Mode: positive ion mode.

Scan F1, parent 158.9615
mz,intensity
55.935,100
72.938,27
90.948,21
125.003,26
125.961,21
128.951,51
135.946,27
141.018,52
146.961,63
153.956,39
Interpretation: Likely iron adduct ion: FeC3H5NO3+. Estimated probability 0.97. Retention 402 s.

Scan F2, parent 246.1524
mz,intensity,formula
58.996,14,C2H3S+
67.055,16,C5H7+
69.071,18,C5H9+
81.071,23,C6H9+
87.027,20,C4H7S+
142.159,39,C9H20N+
176.972,15,
200.147,19,C11H22NS+ loss of CH2O2
229.126,51,C12H21O2S+ loss of NH3
246.153,100,C12H24NO2S+ (precursor)
Interpretation: [M+H]+ of C12H23NO2S; best candidate, uncertain: 2-octyl-1,3-thiazolidine-4-carboxylic acid, CCCCCCCCC1NC(C(=O)O)CS1. Class: Carboxylic acids and derivatives. Estimated probability 0.69. Retention 402 s.
Possible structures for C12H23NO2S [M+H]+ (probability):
  2-octyl-1,3-thiazolidine-4-carboxylic acid, CCCCCCCCC1NC(C(=O)O)CS1 (69%)
  none of these (31%)

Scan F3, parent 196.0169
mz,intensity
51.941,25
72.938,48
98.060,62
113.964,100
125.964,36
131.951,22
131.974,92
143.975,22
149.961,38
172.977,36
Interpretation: Likely inorganic or metal-containing ion. Estimated probability 0.80. Retention 404 s.

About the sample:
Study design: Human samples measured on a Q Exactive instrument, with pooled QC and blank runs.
Run type: pooled QC
Method: Q Exactive
Project: data grenoble-08-06-2020-blabla
Keywords: chu
MassIVE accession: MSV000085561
